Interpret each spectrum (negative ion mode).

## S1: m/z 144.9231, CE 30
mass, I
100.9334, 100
Likely inorganic or metal-containing ion. This scan alone may not settle the call. Confidence 0.78. Retention 7.3 min.

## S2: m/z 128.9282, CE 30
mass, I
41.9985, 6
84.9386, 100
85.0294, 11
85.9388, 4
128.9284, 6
Likely inorganic or metal-containing ion. Confidence 0.80. Retention 7.3 min.

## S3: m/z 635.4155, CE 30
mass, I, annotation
71.0139, 32, C3H3O2-
89.0243, 100, C3H5O3-
100.9332, 17, 
101.0246, 29, C4H5O3-
112.9853, 11, 
113.0245, 23, C5H5O3-
119.0347, 57, C4H7O4-
134.8694, 12, 
179.0566, 23, C6H11O6-
280.0841, 11, 
330.2832, 11, 
564.8715, 9, 
635.4060, 33, 
Best ion formula, uncertain: C36H59O9-. Confidence 0.77. Retention 7.3 min.

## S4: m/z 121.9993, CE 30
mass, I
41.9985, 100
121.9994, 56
Best ion formula, uncertain: C4N3O2-. This scan alone may not settle the call. Retention 7.2 min.

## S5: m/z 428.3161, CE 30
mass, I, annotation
91.0552, 12, C7H7-
124.0071, 4, 
147.0449, 14, C9H7O2-
164.0713, 87, C9H10NO2-
280.2640, 14, C18H34NO- loss of C9H8O2
292.2640, 7, C19H34NO- loss of C8H8O2
384.3253, 4, 
428.3156, 100, C27H42NO3- precursor
Tentatively the lipid FA 18:1 amide of phenylalanine (C27H43NO3, [M-H]-). Confidence 0.64. Retention 7.2 min.

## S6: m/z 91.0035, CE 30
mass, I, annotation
44.9981, 100, CHO2- loss of CH2O2
The ion is C2H3O4-. This scan alone may not settle the call. Confidence 0.92. Retention 7.3 min.

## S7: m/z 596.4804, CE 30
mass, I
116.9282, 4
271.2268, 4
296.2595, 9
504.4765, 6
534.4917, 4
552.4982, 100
Formula candidates: C35H67NO4P-, score 0.29. Retention 7.3 min.

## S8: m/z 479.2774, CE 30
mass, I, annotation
96.9598, 9, 
195.0059, 12, C5H8O6P-
283.2635, 100, C18H35O2- loss of C5H9O6P
Likely the lipid PA 20:0 (C23H45O8P, [M-H]-). Confidence 0.70. Retention 7.3 min.

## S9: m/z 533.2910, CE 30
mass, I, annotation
465.3033, 100, C27H45O4S- loss of CHNaO2
[M-H+HCOONa]- of C27H46O4S; a weak lead is cholesterol sulfate, CC(C)CCCC(C)C1CCC2C3CC=C4CC(OS(=O)(=O)O)CCC4(C)C3CCC12C or something close to it. Another ion of the same compound would help confirm this. Confidence 0.60. Retention 7.3 min.

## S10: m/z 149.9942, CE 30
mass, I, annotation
41.9985, 56, 
106.0046, 50, C4N3O- loss of CO2
122.0002, 6, C4N3O2- loss of CO
149.9944, 100, C5N3O3- precursor
Likely formula C5HN3O3 ([M-H]-, ion C5N3O3-). Confidence 0.82. Retention 7.2 min.
Ranked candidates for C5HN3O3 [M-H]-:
- [1,3]oxazolo[5,4-d]pyrimidine-2,5-dione, O=C1N=CC2=NC(=O)OC2=N1: 16%
- pyrrolo[3,4-d]imidazole-2,4,6-trione, O=c1nc2c(=O)[nH]c(=O)c-2n1: 6%
- something else: 78%

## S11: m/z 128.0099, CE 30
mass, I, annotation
41.9985, 42, CNO- loss of C2H2N2O2
84.9385, 43, 
85.0042, 14, C2HN2O2- loss of HNCO
128.0099, 100, C3H2N3O3- precursor
The ion is C3H2N3O3-. Confidence 1.00. Retention 7.3 min.

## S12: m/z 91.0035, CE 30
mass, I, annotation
44.9981, 100, CHO2- loss of CH2O2
The ion is C2H3O4-. This scan alone may not settle the call. Confidence 0.92. Retention 7.2 min.

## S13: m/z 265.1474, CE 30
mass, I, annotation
96.9600, 10, HO4S- loss of C12H24
116.9286, 1, 
265.1474, 100, C12H25O4S- precursor
Dodecyl sulfate, CCCCCCCCCCCCOS(=O)(=O)O or a close isomer (C12H26O4S, [M-H]-). Class: Organic sulfuric acids and derivatives. Confidence 0.91. Retention 7.3 min.
Ranked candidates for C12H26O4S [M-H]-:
- Dodecyl sulfate, CCCCCCCCCCCCOS(=O)(=O)O: 91%
- something else: 9%

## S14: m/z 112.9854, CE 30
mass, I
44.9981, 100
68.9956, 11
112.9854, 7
Best ion formula, uncertain: C2F3O2-. Some main peaks are unassigned, so the spectrum may be mixed. Retention 7.3 min.

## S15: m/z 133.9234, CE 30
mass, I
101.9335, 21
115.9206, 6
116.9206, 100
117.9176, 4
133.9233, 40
Likely inorganic or metal-containing ion. Confidence 0.80. Retention 7.3 min.

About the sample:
Organism or sample type: Mus musculus
Mass spectrometer: Thermo Orbitrap Exploris 120
Sample: time: 8 weeks; treatment: saline control (gavage); extract: 80% methanol-water; strain: C57BL/6J; material: ileal contents; dose: 0 mg/kg
Title: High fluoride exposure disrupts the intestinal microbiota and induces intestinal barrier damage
